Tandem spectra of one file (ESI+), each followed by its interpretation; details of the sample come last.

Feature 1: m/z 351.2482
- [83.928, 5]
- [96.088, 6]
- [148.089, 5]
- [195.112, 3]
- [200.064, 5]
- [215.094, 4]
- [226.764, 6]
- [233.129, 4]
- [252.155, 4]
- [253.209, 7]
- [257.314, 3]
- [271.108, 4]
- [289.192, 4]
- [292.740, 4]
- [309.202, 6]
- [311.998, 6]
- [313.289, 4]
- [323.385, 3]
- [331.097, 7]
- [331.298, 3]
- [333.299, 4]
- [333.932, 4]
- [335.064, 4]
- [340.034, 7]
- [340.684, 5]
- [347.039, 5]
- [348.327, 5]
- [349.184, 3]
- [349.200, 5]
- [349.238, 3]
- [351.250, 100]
Tentative composition C19H36NaO4+. This ion alone may not settle the call. Retention 7.1 min.

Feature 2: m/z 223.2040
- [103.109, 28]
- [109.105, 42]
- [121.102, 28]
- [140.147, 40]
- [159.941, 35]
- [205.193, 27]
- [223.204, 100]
Composition C15H27O+; not identified further. This scan alone may not settle the call. Retention 7.3 min.

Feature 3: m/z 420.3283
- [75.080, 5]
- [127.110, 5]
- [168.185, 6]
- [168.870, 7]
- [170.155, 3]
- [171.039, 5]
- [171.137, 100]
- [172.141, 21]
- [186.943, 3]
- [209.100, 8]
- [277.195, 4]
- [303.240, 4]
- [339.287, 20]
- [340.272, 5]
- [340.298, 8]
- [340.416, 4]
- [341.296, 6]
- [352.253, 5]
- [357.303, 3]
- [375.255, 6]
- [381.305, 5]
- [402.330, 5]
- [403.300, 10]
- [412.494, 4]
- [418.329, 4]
[M+NH4]+ of C22H42O6; best candidate, uncertain: Triethylene glycol bis(2-ethylhexanoate), CCCCC(CC)C(=O)OCCOCCOCCOC(=O)C(CC)CCCC. This scan alone may not settle the call. Confidence 0.51. Retention 7.8 min.
Candidates for C22H42O6 [M+NH4]+, with the chance of each: 51% Triethylene glycol bis(2-ethylhexanoate), CCCCC(CC)C(=O)OCCOCCOCCOC(=O)C(CC)CCCC | 49% none of these
Fragment ions: 339.287: C21H39O3+ loss of CH7NO3 | 171.137: C10H19O2+ | 127.110: C8H15O+ | 75.080: C4H11O+

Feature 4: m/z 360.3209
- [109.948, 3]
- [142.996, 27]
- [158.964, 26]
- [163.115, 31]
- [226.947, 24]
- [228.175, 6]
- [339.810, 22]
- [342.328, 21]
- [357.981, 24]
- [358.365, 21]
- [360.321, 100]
Tentative composition C22H43NNaO+. This ion alone may not settle the call. Some main peaks are unassigned, so the spectrum may be mixed. Retention 8.8 min.

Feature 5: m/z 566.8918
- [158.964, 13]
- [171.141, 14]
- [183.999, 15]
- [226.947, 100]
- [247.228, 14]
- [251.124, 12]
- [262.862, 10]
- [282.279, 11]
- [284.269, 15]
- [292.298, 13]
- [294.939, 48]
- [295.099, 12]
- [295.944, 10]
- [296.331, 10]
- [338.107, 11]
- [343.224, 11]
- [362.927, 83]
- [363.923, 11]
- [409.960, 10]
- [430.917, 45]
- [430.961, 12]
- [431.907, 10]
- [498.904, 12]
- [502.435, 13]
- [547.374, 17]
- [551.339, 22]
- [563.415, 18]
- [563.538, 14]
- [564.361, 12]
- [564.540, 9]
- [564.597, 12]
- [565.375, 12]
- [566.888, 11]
Reads as inorganic or metal-containing ion. This scan alone may not settle the call. Confidence 0.68. Retention 9.4 min.

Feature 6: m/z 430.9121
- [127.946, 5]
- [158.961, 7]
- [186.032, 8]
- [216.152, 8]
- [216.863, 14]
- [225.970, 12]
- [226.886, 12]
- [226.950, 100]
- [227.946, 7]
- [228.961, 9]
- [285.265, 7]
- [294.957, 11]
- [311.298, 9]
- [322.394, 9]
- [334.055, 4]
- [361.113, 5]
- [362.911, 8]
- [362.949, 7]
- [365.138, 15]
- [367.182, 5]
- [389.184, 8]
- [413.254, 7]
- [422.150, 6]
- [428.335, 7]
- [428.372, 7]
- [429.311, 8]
Reads as inorganic or metal-containing ion. This scan alone may not settle the call. Confidence 0.69. Retention 9.4 min.

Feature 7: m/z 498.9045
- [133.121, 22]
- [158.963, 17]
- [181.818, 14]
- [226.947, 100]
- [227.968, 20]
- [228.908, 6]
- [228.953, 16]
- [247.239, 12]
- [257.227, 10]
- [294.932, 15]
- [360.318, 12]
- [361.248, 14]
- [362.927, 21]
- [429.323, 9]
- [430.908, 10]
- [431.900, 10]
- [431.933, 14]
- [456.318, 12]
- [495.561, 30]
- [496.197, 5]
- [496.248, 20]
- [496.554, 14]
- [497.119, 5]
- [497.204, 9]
Reads as inorganic or metal-containing ion. Confidence 0.65. Retention 9.7 min.

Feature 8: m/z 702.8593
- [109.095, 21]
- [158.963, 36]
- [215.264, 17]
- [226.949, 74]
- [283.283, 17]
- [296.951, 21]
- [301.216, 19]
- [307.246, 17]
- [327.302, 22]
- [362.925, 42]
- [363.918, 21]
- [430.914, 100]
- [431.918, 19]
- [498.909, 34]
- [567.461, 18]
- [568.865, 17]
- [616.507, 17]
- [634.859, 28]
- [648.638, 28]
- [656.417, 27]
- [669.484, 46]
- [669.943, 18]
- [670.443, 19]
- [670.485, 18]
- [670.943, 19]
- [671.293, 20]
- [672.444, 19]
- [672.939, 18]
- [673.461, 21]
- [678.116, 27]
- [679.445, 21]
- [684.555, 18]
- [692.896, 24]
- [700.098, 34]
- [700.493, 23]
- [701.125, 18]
Reads as salt cluster ion (C10H6O16F6Na9+). This scan alone may not settle the call. Confidence 0.80. Retention 9.8 min.

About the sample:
Sample origin: Homo sapiens
MS platform: maXis
Study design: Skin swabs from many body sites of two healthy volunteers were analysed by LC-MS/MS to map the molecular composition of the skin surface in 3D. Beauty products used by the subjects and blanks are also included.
Extract: ethanol-water (1:1)
Material: skin swab
Clinical group: healthy
Method: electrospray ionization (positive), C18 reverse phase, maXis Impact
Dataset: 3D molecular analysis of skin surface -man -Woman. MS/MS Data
